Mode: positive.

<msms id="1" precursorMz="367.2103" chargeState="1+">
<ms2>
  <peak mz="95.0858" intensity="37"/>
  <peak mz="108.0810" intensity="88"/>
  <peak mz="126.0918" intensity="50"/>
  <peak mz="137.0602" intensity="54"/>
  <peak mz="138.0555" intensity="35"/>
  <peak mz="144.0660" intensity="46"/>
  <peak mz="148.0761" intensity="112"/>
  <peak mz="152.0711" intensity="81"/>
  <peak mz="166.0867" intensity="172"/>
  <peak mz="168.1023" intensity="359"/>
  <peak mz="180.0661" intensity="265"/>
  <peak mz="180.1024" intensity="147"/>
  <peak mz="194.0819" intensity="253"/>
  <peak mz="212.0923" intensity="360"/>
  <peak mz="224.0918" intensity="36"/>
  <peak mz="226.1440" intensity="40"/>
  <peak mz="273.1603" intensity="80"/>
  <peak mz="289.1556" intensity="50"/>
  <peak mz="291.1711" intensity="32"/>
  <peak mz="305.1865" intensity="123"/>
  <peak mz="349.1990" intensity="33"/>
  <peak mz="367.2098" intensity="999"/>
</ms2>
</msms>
The ion is C18H32NaO6+. Another ion of the same compound would help confirm this. Much of the strong signal is not assigned to this ion. Elutes at 190 s.

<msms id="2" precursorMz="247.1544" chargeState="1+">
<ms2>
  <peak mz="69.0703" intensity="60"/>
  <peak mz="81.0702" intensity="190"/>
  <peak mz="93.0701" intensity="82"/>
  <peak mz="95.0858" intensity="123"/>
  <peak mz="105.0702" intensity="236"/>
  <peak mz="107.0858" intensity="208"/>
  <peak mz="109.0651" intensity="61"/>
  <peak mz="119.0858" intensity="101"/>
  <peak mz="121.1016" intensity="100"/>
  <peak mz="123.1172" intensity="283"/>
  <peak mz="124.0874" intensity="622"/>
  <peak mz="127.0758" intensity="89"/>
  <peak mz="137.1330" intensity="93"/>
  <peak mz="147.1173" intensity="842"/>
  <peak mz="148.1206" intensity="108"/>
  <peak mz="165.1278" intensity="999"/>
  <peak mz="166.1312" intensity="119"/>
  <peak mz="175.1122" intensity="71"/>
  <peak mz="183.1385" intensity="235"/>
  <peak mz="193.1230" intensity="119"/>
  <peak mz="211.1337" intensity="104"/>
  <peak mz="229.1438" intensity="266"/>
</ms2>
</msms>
[M+H]+ of C12H22O5; a weak lead is 5-hydroxydodecanedioic acid, O=C(O)CCCCCCC(O)CCCC(=O)O or something close to it. Elutes at 192 s.
Peaks: 69.0703 C5H9+ (C7H14O5 lost) | 81.0702 C6H9+ (C6H14O5 lost) | 93.0701 C7H9+ (C5H14O5 lost) | 95.0858 C7H11+ (C5H12O5 lost) | 105.0702 C8H9+ (C4H14O5 lost) | 107.0858 C8H11+ (C4H12O5 lost) | 109.0651 C7H9O+ (C5H14O4 lost) | 119.0858 C9H11+ (C3H12O5 lost) | 121.1016 C9H13+ (C3H10O5 lost) | 123.1172 C9H15+ (C3H8O5 lost) | 127.0758 C7H11O2+ (C5H12O3 lost) | 137.1330 C10H17+ (C2H6O5 lost) | 147.1173 C11H15+ (CH8O5 lost) | 165.1278 C11H17O+ (CH6O4 lost) | 175.1122 C12H15O+ (H8O4 lost) | 183.1385 C11H19O2+ (CH2O2 + H2O lost) | 193.1230 C12H17O2+ (3 H2O lost) | 211.1337 C12H19O3+ (2 H2O lost) | 229.1438 C12H21O4+ (H2O lost)
Structure candidates for C12H22O5 [M+H]+, most likely first: 3-hydroxydodecanedioic acid, O=C(O)CCCCCCCCC(O)CC(=O)O, p=0.10 | 5-hydroxydodecanedioic acid, O=C(O)CCCCCCC(O)CCCC(=O)O, p=0.04 | 2-hydroxydodecanedioic acid, O=C(O)CCCCCCCCCC(O)C(=O)O, p=0.04 | other, p=0.82

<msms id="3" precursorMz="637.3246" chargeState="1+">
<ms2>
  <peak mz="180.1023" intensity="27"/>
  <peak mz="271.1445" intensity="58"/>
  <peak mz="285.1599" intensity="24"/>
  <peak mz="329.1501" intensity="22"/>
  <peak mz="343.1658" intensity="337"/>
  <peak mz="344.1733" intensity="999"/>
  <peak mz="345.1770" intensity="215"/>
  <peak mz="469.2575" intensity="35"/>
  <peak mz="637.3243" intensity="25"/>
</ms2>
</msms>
C34H45N4O8+; most likely C17H22N2O4 as [2M+H]+. No structure assigned. Another ion of the same compound would help confirm this. Elutes at 192 s.
Peaks: 271.1445 C16H19N2O2+ | 343.1658 C19H23N2O4+ | 344.1733 C19H24N2O4+• | 637.3243 C34H45N4O8+ precursor

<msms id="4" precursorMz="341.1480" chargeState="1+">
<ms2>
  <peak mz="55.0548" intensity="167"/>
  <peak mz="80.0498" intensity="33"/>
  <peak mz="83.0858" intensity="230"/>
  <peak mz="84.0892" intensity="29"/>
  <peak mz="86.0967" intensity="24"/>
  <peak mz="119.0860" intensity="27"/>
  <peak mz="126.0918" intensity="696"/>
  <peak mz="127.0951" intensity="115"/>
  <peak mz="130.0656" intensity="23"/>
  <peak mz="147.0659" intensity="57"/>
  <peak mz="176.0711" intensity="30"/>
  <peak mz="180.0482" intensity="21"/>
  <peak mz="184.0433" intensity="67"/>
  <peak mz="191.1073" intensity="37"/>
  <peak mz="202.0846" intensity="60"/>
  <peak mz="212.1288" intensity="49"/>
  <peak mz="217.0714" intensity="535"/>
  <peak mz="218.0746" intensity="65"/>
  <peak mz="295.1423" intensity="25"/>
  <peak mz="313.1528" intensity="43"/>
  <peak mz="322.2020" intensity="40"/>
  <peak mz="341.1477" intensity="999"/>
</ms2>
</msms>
Ion formula probably C17H22N2NaO4+. Another ion of the same compound would help confirm this. Elutes at 193 s.
Peaks: 55.0548 C4H7+ | 80.0498 C5H6N+ | 83.0858 C6H11+ | 126.0918 C7H12NO+ | 147.0659 C6H11O4+ (C11H11N2Na lost) | 176.0711 C10H10NO2+ (C7H12NNaO2 lost) | 191.1073 C12H15O2+ (C5H7N2NaO2 lost) | 202.0846 C10H13NNaO2+ (C7H9NO2 lost) | 212.1288 C11H18NO3+ (C6H4NNaO lost) | 217.0714 C10H12NNaO3+• | 313.1528 C16H22N2NaO3+ (CO lost) | 341.1477 C17H22N2NaO4+ precursor

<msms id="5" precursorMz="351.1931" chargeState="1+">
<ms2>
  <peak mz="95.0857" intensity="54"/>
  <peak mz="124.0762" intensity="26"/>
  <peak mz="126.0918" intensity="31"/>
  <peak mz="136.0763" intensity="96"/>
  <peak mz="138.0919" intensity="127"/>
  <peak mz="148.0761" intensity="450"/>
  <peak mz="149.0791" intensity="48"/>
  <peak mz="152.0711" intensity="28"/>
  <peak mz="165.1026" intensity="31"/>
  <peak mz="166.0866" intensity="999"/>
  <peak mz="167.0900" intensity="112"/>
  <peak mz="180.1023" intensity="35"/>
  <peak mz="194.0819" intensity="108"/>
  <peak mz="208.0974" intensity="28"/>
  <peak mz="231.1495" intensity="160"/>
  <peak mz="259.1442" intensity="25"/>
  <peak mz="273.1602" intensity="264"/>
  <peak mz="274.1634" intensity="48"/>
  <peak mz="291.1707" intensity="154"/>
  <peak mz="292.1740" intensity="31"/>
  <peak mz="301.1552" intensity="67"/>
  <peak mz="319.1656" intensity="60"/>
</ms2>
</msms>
Ion formula probably C18H27N2O5+. Elutes at 193 s.
Peaks: 95.0857 C7H11+ | 136.0763 C8H10NO+ | 138.0919 C8H12NO+ | 148.0761 C9H10NO+ | 166.0866 C9H12NO2+ (C9H15NO3 lost) | 194.0819 C10H12NO3+ (C8H15NO2 lost) | 231.1495 C14H19N2O+ (C4H8O4 lost) | 273.1602 C16H21N2O2+ (C2H6O3 lost) | 291.1707 C16H23N2O3+ (C2H4O2 lost) | 301.1552 C17H21N2O3+ (CH6O2 lost) | 319.1656 C17H23N2O4+ (CH4O lost)

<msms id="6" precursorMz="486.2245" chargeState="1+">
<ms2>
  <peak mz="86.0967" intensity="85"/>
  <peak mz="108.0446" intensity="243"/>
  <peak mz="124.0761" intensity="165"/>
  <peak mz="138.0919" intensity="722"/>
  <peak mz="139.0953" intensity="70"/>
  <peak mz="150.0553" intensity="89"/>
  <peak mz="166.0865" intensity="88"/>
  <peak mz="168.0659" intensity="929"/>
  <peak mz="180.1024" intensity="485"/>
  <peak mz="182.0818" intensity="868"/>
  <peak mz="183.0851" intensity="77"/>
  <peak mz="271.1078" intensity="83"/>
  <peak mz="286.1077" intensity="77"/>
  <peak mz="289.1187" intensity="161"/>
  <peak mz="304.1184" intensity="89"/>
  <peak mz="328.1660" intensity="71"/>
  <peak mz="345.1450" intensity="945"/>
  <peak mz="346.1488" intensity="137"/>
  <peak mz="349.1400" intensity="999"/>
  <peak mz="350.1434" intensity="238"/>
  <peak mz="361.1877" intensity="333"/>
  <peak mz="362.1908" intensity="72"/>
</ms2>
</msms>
Tentative formulas, best first: C25H32N3O7+ (88% of fragment height). Top candidate: [M+H]+ of C25H31N3O7. Assuming C25H32N3O7+: fragments: 349.1400 C17H21N2O6+, 345.1450 C18H21N2O5+, 328.1660 C18H22N3O3+, 304.1184 C16H18NO5+, 289.1187 C15H17N2O4+, 286.1077 C16H16NO4+, 271.1078 C15H15N2O3+, 182.0818 C9H12NO3+, 180.1024 C10H14NO2+, 168.0659 C8H10NO3+, 166.0865 C9H12NO2+, 150.0553 C8H8NO2+, 138.0919 C8H12NO+, 124.0761 C7H10NO+, 108.0446 C6H6NO+, 86.0967 C5H12N+. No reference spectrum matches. Elutes at 193 s.

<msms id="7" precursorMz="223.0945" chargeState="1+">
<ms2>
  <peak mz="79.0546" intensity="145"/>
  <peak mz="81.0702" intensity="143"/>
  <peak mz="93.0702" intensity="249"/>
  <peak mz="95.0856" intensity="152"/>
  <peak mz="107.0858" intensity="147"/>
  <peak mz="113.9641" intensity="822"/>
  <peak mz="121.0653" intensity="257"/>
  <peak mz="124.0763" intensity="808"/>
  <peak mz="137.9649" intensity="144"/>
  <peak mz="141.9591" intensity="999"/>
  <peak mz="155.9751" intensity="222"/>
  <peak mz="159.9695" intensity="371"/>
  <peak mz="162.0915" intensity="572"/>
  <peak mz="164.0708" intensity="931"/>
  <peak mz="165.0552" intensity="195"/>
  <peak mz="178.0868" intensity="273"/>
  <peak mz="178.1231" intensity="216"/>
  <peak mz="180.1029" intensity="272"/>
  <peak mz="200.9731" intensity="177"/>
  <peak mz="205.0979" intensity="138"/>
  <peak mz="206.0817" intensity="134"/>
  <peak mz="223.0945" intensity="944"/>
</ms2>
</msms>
Ion formula probably C10H16NaO4+. The call may need more than this one scan. Much of the strong signal is not assigned to this ion. Elutes at 194 s.

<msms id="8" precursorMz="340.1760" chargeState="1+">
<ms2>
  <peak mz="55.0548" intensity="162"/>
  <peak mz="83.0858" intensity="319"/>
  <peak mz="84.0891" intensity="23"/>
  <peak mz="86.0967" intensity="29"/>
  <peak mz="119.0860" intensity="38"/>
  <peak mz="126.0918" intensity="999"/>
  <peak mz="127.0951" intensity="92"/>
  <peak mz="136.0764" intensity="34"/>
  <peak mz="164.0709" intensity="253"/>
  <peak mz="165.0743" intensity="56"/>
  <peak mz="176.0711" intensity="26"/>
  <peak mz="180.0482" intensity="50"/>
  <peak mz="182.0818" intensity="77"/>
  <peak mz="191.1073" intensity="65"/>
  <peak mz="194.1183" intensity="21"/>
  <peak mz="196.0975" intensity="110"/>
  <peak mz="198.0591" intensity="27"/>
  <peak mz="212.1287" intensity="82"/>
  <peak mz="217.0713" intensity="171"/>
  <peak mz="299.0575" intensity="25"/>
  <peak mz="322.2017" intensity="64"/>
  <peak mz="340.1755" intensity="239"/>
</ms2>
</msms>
Ion formula probably C17H26NO6+. A better scan would help confirm this. Elutes at 194 s.
Peaks: 55.0548 C4H7+ | 83.0858 C6H11+ | 126.0918 C7H12NO+ | 164.0709 C9H10NO2+ (C8H16O4 lost) | 182.0818 C9H12NO3+ (C8H14O3 lost) | 191.1073 C12H15O2+ (C5H11NO4 lost) | 196.0975 C10H14NO3+ (C7H12O3 lost) | 212.1287 C11H18NO3+ (C6H8O3 lost) | 217.0713 C9H13O6+ (C8H13N lost) | 340.1755 C17H26NO6+ precursor

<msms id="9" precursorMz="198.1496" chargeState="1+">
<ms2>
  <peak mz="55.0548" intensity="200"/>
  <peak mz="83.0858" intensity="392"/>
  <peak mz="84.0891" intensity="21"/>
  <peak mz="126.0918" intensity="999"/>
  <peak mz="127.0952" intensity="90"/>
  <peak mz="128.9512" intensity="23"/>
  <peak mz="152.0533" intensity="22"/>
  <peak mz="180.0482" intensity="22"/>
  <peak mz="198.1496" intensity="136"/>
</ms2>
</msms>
Ion formula probably C11H20NO2+. Elutes at 195 s.
Peaks: 55.0548 C4H7+ (C7H13NO2 lost) | 83.0858 C6H11+ (C5H9NO2 lost) | 126.0918 C7H12NO+ (C4H8O lost) | 198.1496 C11H20NO2+ precursor

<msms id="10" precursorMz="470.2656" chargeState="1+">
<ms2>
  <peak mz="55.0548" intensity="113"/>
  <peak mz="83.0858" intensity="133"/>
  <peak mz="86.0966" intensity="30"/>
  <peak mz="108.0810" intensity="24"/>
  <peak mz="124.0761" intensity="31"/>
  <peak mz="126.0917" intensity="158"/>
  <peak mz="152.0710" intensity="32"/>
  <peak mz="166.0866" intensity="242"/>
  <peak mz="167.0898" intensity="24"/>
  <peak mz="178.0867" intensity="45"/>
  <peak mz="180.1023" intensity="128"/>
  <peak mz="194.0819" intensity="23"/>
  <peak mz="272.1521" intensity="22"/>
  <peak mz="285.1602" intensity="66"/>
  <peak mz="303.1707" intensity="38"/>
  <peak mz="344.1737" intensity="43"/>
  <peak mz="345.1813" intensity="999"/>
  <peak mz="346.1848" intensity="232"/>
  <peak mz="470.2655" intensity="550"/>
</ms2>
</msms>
Ion formula probably C26H36N3O5+. May be an in-source fragment. Elutes at 196 s.
Peaks: 55.0548 C4H7+ | 83.0858 C6H11+ | 126.0917 C7H12NO+ | 166.0866 C9H12NO2+ | 178.0867 C10H12NO2+ | 180.1023 C10H14NO2+ | 285.1602 C17H21N2O2+ (C9H15NO3 lost) | 345.1813 C19H25N2O4+ (C7H11NO lost) | 470.2655 C26H36N3O5+ precursor

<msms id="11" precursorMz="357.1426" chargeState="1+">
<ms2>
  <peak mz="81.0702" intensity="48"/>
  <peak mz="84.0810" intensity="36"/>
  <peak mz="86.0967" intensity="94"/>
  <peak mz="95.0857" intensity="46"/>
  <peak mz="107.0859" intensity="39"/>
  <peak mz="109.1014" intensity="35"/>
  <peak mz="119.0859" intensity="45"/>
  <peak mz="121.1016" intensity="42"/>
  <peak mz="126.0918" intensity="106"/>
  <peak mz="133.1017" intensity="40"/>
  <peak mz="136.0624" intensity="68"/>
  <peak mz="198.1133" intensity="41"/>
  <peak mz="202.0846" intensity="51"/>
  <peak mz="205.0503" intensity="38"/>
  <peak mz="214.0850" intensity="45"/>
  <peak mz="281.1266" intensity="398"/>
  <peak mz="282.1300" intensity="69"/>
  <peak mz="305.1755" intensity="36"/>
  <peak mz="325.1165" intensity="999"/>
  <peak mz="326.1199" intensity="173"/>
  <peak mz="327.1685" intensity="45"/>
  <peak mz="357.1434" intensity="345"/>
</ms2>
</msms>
C17H22N2NaO5+; most likely C17H22N2O5 as [M+Na]+. No structure assigned. A better scan would help confirm this. Elutes at 197 s.
Peaks: 81.0702 C6H9+ | 86.0967 C5H12N+ | 95.0857 C7H11+ | 119.0859 C9H11+ | 121.1016 C9H13+ | 126.0918 C7H12NO+ | 198.1133 C10H16NO3+ (C7H6NNaO2 lost) | 202.0846 C10H13NNaO2+ (C7H9NO3 lost) | 214.0850 C11H13NNaO2+ (C6H9NO3 lost) | 281.1266 C15H18N2NaO2+ (C2H4O3 lost) | 325.1165 C16H18N2NaO4+ (CH4O lost) | 357.1434 C17H22N2NaO5+ precursor

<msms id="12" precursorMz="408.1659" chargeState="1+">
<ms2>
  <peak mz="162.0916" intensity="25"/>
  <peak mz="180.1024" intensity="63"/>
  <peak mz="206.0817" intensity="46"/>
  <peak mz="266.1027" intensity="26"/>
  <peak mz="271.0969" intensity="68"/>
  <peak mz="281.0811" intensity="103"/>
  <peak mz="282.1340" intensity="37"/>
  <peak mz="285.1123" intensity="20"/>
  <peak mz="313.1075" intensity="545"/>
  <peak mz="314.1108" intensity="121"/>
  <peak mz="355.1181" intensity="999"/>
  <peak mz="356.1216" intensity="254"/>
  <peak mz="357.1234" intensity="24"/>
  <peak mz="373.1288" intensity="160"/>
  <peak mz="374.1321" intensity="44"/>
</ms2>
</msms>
[M+NH4]+ of C20H22O8; best candidate, uncertain: COc1cc(CCC(=O)O)cc(-c2cc(CCC(=O)O)cc(OC)c2O)c1O. Elutes at 197 s.
Peaks: 180.1024 C10H14NO2+ | 206.0817 C11H12NO3+ | 271.0969 C16H15O4+ (C4H11NO4 lost) | 281.0811 C17H13O4+ (C3H13NO4 lost) | 313.1075 C18H17O5+ (C2H9NO3 lost) | 355.1181 C20H19O6+ (2 H2O + NH3 lost) | 373.1288 C20H21O7+ (H2O + NH3 lost)
Structure candidates for C20H22O8 [M+NH4]+, most likely first: COc1cc(CCC(=O)O)cc(-c2cc(CCC(=O)O)cc(OC)c2O)c1O, p=0.64 | other, p=0.36

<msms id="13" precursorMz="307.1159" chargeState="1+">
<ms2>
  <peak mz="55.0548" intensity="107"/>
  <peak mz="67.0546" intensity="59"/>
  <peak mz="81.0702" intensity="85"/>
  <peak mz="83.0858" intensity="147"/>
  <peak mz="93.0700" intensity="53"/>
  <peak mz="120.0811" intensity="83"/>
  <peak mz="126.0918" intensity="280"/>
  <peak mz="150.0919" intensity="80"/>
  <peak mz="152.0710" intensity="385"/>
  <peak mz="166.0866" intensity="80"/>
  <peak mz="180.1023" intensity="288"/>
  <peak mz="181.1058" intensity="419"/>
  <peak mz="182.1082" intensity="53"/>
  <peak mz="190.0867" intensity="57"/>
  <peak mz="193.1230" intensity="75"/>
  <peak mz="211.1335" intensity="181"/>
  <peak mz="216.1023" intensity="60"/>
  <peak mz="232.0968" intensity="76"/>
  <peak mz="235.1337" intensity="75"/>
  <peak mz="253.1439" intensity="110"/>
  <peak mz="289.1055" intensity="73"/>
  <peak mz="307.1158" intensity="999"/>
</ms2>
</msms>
Precursor loses H2O to 289.1055. Fragments with one fitting formula: 152.0710 C8H10NO2+, 150.0919 C9H12NO+, 126.0918 C7H12NO+, 120.0811 C8H10N+, 93.0700 C7H9+, 83.0858 C6H11+, 81.0702 C6H9+, 67.0546 C5H7+, 55.0548 C4H7+. No confident formula. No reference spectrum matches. Elutes at 197 s.

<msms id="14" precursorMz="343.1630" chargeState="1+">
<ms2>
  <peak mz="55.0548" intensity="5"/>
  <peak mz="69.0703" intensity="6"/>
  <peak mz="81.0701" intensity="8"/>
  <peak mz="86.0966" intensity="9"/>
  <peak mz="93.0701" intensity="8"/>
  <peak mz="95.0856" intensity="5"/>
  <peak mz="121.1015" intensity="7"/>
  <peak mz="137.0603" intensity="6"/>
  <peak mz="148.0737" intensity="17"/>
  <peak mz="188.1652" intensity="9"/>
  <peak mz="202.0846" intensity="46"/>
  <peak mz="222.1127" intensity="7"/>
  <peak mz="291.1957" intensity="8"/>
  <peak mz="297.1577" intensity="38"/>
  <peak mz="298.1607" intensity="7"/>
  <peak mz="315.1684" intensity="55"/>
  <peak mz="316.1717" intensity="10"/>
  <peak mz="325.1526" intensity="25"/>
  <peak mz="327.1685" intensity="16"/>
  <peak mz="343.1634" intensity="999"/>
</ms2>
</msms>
C17H24N2NaO4+; most likely C17H24N2O4 as [M+Na]+. No structure assigned. Elutes at 198 s.
Peaks: 55.0548 C4H7+ | 69.0703 C5H9+ | 81.0701 C6H9+ | 86.0966 C5H12N+ | 93.0701 C7H9+ | 95.0856 C7H11+ | 121.1015 C9H13+ | 137.0603 C8H9O2+ | 148.0737 C7H11NNaO+ (C10H13NO3 lost) | 202.0846 C10H13NNaO2+ (C7H11NO2 lost) | 222.1127 C12H16NO3+ (C5H8NNaO lost) | 297.1577 C16H22N2NaO2+ (CH2O2 lost) | 315.1684 C16H24N2NaO3+ (CO lost) | 325.1526 C17H22N2NaO3+ (H2O lost) | 343.1634 C17H24N2NaO4+ precursor
Structure candidates for C17H24N2O4 [M+Na]+, most likely first: COC(=O)C(Cc1ccccc1)NC(=O)C(CC(C)C)NC=O, p=0.25 | 5-formamido-6-oxo-6-(4-phenylbutylamino)hexanoic acid, O=CNC(CCCC(=O)O)C(=O)NCCCCc1ccccc1, p=0.03 | other, p=0.72

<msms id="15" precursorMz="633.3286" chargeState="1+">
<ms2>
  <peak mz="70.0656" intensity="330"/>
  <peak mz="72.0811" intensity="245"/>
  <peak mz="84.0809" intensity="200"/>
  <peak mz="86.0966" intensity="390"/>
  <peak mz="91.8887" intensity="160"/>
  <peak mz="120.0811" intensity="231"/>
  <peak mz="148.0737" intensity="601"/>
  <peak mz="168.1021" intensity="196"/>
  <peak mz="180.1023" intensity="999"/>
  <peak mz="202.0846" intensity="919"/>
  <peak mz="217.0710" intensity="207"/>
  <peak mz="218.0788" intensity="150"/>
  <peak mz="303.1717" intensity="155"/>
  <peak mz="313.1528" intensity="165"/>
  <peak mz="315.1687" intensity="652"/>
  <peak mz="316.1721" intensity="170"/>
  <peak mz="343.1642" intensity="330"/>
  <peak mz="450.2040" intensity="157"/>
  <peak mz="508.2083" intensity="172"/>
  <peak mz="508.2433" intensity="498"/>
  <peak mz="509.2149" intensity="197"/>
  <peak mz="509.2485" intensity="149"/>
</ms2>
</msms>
Ion formula probably C33H46N4NaO7+. Another ion of the same compound would help confirm this. Elutes at 198 s.
Peaks: 70.0656 C4H8N+ | 72.0811 C4H10N+ | 84.0809 C5H10N+ | 86.0966 C5H12N+ | 120.0811 C8H10N+ | 148.0737 C7H11NNaO+ | 168.1021 C9H14NO2+ | 180.1023 C10H14NO2+ | 202.0846 C10H13NNaO2+ | 218.0788 C10H13NNaO3+ | 313.1528 C16H22N2NaO3+ | 315.1687 C16H24N2NaO3+ | 343.1642 C17H24N2NaO4+ | 450.2040 C25H28N3O5+ (C8H18NNaO2 lost) | 508.2433 C26H35N3NaO6+ (C7H11NO lost) | 509.2149 C25H32N3NaO7+•

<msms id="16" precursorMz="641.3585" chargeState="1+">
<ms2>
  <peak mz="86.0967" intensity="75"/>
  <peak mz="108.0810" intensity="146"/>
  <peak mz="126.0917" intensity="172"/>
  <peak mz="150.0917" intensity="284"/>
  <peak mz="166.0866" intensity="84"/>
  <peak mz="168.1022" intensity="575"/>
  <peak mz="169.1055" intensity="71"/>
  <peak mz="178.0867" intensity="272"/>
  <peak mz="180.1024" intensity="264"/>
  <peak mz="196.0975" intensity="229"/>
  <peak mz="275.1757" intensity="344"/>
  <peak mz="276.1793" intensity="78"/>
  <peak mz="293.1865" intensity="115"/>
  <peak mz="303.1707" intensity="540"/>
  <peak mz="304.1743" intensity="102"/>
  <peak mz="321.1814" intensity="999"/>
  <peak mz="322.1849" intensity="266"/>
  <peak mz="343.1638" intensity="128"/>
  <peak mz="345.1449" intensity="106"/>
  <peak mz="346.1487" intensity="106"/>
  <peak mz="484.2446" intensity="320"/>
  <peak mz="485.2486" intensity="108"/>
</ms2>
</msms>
Possibly a dimer of the ion at 321.1814. Fragments with one fitting formula: 150.0917 C9H12NO+, 126.0917 C7H12NO+, 108.0810 C7H10N+, 86.0967 C5H12N+. No confident formula. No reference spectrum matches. Elutes at 199 s.

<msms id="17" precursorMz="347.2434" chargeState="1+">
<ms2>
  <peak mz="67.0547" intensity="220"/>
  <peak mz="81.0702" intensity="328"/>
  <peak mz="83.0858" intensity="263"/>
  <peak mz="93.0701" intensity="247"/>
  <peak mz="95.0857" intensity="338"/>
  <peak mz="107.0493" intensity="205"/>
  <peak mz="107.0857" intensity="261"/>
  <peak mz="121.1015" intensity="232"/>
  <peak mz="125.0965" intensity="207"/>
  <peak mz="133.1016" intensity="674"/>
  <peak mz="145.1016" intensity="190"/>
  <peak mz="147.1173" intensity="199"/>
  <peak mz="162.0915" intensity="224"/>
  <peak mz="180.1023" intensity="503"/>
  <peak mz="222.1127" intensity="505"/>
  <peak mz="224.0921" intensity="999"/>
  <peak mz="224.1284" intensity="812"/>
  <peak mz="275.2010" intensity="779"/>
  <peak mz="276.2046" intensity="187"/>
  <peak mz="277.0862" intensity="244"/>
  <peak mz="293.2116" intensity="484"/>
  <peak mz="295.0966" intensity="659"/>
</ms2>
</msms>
C18H35O6+; most likely C18H34O6 as [M+H]+. No structure assigned. Elutes at 200 s.
Peaks: 67.0547 C5H7+ | 81.0702 C6H9+ | 83.0858 C6H11+ | 93.0701 C7H9+ | 95.0857 C7H11+ | 107.0493 C7H7O+ | 107.0857 C8H11+ | 121.1015 C9H13+ | 125.0965 C8H13O+ | 133.1016 C10H13+ | 145.1016 C11H13+ | 147.1173 C11H15+ | 275.2010 C18H27O2+ (H8O4 lost) | 293.2116 C18H29O3+ (3 H2O lost)

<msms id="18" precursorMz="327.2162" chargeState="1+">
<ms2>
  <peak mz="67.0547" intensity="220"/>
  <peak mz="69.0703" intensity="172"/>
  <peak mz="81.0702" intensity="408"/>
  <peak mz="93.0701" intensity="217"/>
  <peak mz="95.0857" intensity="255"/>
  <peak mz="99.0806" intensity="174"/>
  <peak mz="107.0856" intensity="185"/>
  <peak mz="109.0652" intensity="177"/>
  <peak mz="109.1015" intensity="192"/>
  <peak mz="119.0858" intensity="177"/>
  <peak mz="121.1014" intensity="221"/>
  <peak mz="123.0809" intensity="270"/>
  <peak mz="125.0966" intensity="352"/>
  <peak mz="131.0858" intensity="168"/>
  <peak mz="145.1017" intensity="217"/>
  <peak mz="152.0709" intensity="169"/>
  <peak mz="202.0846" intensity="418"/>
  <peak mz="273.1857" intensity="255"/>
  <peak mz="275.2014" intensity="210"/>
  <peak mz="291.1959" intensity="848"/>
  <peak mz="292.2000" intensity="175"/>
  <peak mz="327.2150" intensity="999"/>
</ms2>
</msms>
Precursor loses 2 H2O to 291.1959, 3 H2O to 273.1857. Fragments with one fitting formula: 145.1017 C11H13+, 131.0858 C10H11+, 125.0966 C8H13O+, 123.0809 C8H11O+, 121.1014 C9H13+, 119.0858 C9H11+, 109.1015 C8H13+, 109.0652 C7H9O+, 107.0856 C8H11+, 99.0806 C6H11O+, 95.0857 C7H11+, 93.0701 C7H9+, 81.0702 C6H9+, 69.0703 C5H9+, 67.0547 C5H7+. No confident formula. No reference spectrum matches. Elutes at 200 s.

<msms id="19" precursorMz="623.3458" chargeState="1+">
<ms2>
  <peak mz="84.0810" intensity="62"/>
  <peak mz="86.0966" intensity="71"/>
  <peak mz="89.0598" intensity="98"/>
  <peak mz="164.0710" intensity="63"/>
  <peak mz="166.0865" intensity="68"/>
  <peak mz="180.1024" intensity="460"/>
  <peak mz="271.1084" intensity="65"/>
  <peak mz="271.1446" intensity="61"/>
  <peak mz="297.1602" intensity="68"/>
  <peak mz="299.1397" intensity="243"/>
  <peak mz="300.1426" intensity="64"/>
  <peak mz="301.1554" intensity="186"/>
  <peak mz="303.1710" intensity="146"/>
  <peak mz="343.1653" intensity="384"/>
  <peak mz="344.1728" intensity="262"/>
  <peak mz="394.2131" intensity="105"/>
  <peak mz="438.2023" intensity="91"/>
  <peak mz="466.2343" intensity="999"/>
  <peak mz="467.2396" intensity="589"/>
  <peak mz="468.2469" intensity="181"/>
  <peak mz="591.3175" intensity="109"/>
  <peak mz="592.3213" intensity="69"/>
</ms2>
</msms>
Ion formula probably C34H47N4O7+. Elutes at 200 s.
Peaks: 84.0810 C5H10N+ | 86.0966 C5H12N+ | 164.0710 C9H10NO2+ | 166.0865 C9H12NO2+ | 180.1024 C10H14NO2+ | 271.1084 C15H15N2O3+ | 271.1446 C16H19N2O2+ | 297.1602 C18H21N2O2+ | 299.1397 C17H19N2O3+ | 301.1554 C17H21N2O3+ | 303.1710 C17H23N2O3+ | 343.1653 C19H23N2O4+ | 344.1728 C19H24N2O4+• | 394.2131 C23H28N3O3+ | 438.2023 C24H28N3O5+ (C10H19NO2 lost) | 466.2343 C26H32N3O5+ (C8H15NO2 lost) | 591.3175 C33H43N4O6+ (CH4O lost)

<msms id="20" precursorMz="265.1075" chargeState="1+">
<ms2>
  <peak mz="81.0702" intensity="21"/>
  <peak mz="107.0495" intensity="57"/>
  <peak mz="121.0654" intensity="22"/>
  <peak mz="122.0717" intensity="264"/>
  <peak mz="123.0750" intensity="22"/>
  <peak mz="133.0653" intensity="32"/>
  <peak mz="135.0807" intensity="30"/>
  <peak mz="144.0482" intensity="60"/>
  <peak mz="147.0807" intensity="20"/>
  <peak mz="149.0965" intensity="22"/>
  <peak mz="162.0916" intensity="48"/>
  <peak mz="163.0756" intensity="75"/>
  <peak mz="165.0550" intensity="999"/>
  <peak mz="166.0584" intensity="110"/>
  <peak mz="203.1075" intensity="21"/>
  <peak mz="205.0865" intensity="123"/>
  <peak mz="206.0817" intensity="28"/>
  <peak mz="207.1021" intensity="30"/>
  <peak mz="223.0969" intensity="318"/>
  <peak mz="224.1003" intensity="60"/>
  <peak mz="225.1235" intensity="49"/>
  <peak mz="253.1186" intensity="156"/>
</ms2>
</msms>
Ion formula probably C14H17O5+. Elutes at 200 s.
Peaks: 107.0495 C7H7O+ (C7H10O4 lost) | 163.0756 C10H11O2+ (C4H6O3 lost) | 165.0550 C9H9O3+ (C5H8O2 lost) | 205.0865 C12H13O3+ (C2H4O2 lost) | 223.0969 C12H15O4+ (C2H2O lost)

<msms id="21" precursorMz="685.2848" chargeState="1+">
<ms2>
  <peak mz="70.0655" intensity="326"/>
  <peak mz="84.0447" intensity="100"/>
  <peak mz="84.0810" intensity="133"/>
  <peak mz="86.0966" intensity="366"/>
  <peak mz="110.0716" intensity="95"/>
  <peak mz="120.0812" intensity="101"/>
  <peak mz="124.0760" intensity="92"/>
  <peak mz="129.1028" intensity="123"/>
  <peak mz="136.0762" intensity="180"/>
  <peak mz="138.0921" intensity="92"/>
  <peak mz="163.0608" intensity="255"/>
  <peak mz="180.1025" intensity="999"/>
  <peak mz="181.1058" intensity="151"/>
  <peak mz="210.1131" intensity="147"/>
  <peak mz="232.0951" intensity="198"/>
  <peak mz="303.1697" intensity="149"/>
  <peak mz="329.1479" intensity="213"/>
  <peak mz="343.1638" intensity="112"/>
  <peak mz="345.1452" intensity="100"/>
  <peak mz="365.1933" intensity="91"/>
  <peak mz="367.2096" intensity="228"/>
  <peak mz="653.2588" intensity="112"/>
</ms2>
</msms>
Ion formula probably C35H42N4NaO9+. Another ion of the same compound would help confirm this. Elutes at 200 s.
Peaks: 70.0655 C4H8N+ | 84.0447 C4H6NO+ | 84.0810 C5H10N+ | 86.0966 C5H12N+ | 110.0716 C5H8N3+ | 120.0812 C8H10N+ | 124.0760 C7H10NO+ | 129.1028 C6H13N2O+ | 136.0762 C8H10NO+ | 138.0921 C8H12NO+ | 163.0608 C6H11O5+ | 180.1025 C10H14NO2+ | 210.1131 C11H16NO3+ | 232.0951 C11H15NNaO3+ | 303.1697 C15H24N2NaO3+ | 329.1479 C16H22N2NaO4+ | 343.1638 C17H24N2NaO4+ | 345.1452 C18H21N2O5+ | 653.2588 C34H38N4NaO8+ (CH4O lost)

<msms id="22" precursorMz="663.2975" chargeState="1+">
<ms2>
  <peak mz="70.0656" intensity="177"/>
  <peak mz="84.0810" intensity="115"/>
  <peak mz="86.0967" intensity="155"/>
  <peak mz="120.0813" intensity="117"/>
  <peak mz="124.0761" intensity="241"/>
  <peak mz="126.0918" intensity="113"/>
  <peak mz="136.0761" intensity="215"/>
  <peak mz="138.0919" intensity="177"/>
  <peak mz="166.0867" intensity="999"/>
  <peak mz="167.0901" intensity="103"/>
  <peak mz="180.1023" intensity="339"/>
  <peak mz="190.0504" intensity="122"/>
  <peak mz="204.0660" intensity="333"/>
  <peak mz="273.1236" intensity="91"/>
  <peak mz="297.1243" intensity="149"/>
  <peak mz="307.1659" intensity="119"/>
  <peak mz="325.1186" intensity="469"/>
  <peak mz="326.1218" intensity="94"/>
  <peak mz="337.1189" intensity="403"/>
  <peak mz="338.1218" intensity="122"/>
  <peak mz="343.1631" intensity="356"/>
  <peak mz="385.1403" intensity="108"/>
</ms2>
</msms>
Fragments with one fitting formula: 138.0919 C8H12NO+, 136.0761 C8H10NO+, 126.0918 C7H12NO+, 124.0761 C7H10NO+, 120.0813 C8H10N+, 86.0967 C5H12N+, 84.0810 C5H10N+, 70.0656 C4H8N+. No confident formula. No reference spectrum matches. Elutes at 201 s.

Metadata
Organism: Homo sapiens
Mass spectrometer: Q Exactive
Extract: methanol-water (1:1)
Material form: lyophilized
Method: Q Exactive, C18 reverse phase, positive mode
Treatment: omnivore diet
Material: feces
Study: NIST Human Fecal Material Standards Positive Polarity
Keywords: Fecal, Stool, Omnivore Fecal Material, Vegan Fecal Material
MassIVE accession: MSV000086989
